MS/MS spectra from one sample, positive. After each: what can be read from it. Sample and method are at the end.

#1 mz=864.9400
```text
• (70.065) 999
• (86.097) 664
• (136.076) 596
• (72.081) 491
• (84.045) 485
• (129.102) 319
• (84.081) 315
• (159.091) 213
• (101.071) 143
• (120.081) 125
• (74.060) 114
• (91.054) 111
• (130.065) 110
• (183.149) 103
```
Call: Fragments with one fitting formula: 159.091 C10H11N2+, 136.076 C8H10NO+, 130.065 C9H8N+, 129.102 C6H13N2O+, 120.081 C8H10N+, 101.071 C4H9N2O+, 91.054 C7H7+, 86.097 C5H12N+, 84.081 C5H10N+, 84.045 C4H6NO+, 74.060 C3H8NO+, 72.081 C4H10N+, 70.065 C4H8N+. Often a marker: 159.091 (tryptophan immonium), 136.076 (tyrosine immonium), 86.097 (leucine or isoleucine immonium); isomers are possible. No confident formula. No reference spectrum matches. tR 249 s.

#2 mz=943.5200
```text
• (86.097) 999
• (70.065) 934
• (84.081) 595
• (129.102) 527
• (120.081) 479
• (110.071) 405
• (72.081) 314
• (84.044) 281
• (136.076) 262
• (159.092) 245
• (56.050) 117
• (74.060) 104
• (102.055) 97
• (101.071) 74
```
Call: Fragments with one fitting formula: 159.092 C10H11N2+, 136.076 C8H10NO+, 129.102 C6H13N2O+, 120.081 C8H10N+, 110.071 C5H8N3+, 102.055 C4H8NO2+, 101.071 C4H9N2O+, 86.097 C5H12N+, 84.081 C5H10N+, 84.044 C4H6NO+, 74.060 C3H8NO+, 72.081 C4H10N+, 70.065 C4H8N+, 56.050 C3H6N+. Often a marker: 159.092 (tryptophan immonium), 136.076 (tyrosine immonium), 120.081 (phenylalanine immonium); isomers are possible. No confident formula. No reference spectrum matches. tR 265 s.

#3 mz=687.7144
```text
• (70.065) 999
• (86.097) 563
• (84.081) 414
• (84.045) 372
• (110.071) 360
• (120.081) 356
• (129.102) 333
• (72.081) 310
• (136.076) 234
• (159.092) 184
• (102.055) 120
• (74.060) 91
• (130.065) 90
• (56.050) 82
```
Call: Fragments with one fitting formula: 159.092 C10H11N2+, 136.076 C8H10NO+, 130.065 C9H8N+, 129.102 C6H13N2O+, 120.081 C8H10N+, 110.071 C5H8N3+, 102.055 C4H8NO2+, 86.097 C5H12N+, 84.081 C5H10N+, 84.045 C4H6NO+, 74.060 C3H8NO+, 72.081 C4H10N+, 70.065 C4H8N+, 56.050 C3H6N+. Often a marker: 159.092 (tryptophan immonium), 136.076 (tyrosine immonium), 120.081 (phenylalanine immonium); isomers are possible. Tentative formulas, best first: C46H91N2O+, score 0.22. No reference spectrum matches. tR 269 s.

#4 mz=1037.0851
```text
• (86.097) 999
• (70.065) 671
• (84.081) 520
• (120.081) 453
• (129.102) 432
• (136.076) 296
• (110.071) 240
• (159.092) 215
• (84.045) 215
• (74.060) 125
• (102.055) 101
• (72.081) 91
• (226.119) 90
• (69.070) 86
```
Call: Fragments with one fitting formula: 159.092 C10H11N2+, 136.076 C8H10NO+, 129.102 C6H13N2O+, 120.081 C8H10N+, 110.071 C5H8N3+, 102.055 C4H8NO2+, 86.097 C5H12N+, 84.081 C5H10N+, 84.045 C4H6NO+, 74.060 C3H8NO+, 72.081 C4H10N+, 70.065 C4H8N+, 69.070 C5H9+. Often a marker: 159.092 (tryptophan immonium), 136.076 (tyrosine immonium), 120.081 (phenylalanine immonium); isomers are possible. No confident formula. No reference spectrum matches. tR 269 s.

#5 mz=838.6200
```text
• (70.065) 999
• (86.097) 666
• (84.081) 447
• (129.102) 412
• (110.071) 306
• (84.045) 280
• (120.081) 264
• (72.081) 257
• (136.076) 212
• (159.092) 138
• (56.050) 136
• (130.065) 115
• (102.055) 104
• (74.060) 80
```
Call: Fragments with one fitting formula: 159.092 C10H11N2+, 136.076 C8H10NO+, 130.065 C9H8N+, 129.102 C6H13N2O+, 120.081 C8H10N+, 110.071 C5H8N3+, 102.055 C4H8NO2+, 86.097 C5H12N+, 84.081 C5H10N+, 84.045 C4H6NO+, 74.060 C3H8NO+, 72.081 C4H10N+, 70.065 C4H8N+, 56.050 C3H6N+. Often a marker: 136.076 (tyrosine immonium), 120.081 (phenylalanine immonium), 110.071 (histidine immonium); isomers are possible. No confident formula. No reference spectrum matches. tR 274 s.

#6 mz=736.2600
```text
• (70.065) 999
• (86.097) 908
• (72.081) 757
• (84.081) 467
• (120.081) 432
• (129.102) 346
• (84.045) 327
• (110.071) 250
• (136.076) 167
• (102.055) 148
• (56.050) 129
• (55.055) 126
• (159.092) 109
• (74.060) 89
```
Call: Fragments with one fitting formula: 159.092 C10H11N2+, 136.076 C8H10NO+, 129.102 C6H13N2O+, 120.081 C8H10N+, 110.071 C5H8N3+, 102.055 C4H8NO2+, 86.097 C5H12N+, 84.081 C5H10N+, 84.045 C4H6NO+, 74.060 C3H8NO+, 72.081 C4H10N+, 70.065 C4H8N+, 56.050 C3H6N+, 55.055 C4H7+. Often a marker: 136.076 (tyrosine immonium), 120.081 (phenylalanine immonium), 110.071 (histidine immonium); isomers are possible. No confident formula. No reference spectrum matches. tR 291 s.

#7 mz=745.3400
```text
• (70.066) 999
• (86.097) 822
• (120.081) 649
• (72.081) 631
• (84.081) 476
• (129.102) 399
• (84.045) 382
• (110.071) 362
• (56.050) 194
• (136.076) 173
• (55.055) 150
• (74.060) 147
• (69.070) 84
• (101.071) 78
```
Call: Fragments with one fitting formula: 136.076 C8H10NO+, 129.102 C6H13N2O+, 120.081 C8H10N+, 110.071 C5H8N3+, 101.071 C4H9N2O+, 86.097 C5H12N+, 84.081 C5H10N+, 84.045 C4H6NO+, 74.060 C3H8NO+, 72.081 C4H10N+, 70.066 C4H8N+, 69.070 C5H9+, 56.050 C3H6N+, 55.055 C4H7+. Often a marker: 136.076 (tyrosine immonium), 120.081 (phenylalanine immonium), 110.071 (histidine immonium); isomers are possible. Tentative formulas, best first: C34H53N2O16+, score 0.19. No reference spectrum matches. tR 296 s.

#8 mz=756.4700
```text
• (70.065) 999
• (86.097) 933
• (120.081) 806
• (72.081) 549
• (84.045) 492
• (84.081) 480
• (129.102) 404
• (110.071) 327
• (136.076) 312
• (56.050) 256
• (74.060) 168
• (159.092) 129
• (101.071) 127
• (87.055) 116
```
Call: Fragments with one fitting formula: 159.092 C10H11N2+, 136.076 C8H10NO+, 129.102 C6H13N2O+, 120.081 C8H10N+, 110.071 C5H8N3+, 101.071 C4H9N2O+, 87.055 C3H7N2O+, 86.097 C5H12N+, 84.081 C5H10N+, 84.045 C4H6NO+, 74.060 C3H8NO+, 72.081 C4H10N+, 70.065 C4H8N+, 56.050 C3H6N+. Often a marker: 136.076 (tyrosine immonium), 120.081 (phenylalanine immonium), 110.071 (histidine immonium); isomers are possible. No confident formula. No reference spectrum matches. tR 309 s.

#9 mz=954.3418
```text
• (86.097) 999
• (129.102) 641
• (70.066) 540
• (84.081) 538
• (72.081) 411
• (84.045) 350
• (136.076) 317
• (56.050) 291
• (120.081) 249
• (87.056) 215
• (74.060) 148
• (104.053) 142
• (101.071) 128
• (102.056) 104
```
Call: Fragments with one fitting formula: 136.076 C8H10NO+, 129.102 C6H13N2O+, 120.081 C8H10N+, 102.056 C4H8NO2+, 101.071 C4H9N2O+, 87.056 C3H7N2O+, 86.097 C5H12N+, 84.081 C5H10N+, 84.045 C4H6NO+, 74.060 C3H8NO+, 72.081 C4H10N+, 70.066 C4H8N+, 56.050 C3H6N+. Often a marker: 136.076 (tyrosine immonium), 120.081 (phenylalanine immonium), 86.097 (leucine or isoleucine immonium); isomers are possible. No confident formula. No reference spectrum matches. tR 367 s.

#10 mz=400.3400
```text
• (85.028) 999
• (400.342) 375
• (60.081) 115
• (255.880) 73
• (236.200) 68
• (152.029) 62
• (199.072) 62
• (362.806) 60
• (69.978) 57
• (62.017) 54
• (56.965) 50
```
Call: Tentative composition C23H46NO4+. This scan alone may not settle the call. tR 386 s.
Peak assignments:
  60.081 C3H10N+
  85.028 C4H5O2+
  400.342 C23H46NO4+ precursor

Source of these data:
Species: Mus musculus
Mass spectrometer: Q Exactive
Preparation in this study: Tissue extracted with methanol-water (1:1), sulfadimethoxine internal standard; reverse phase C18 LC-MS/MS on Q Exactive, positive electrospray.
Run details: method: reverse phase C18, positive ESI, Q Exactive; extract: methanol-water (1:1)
Project: ABX 3D Mouse Plates 1-16
MassIVE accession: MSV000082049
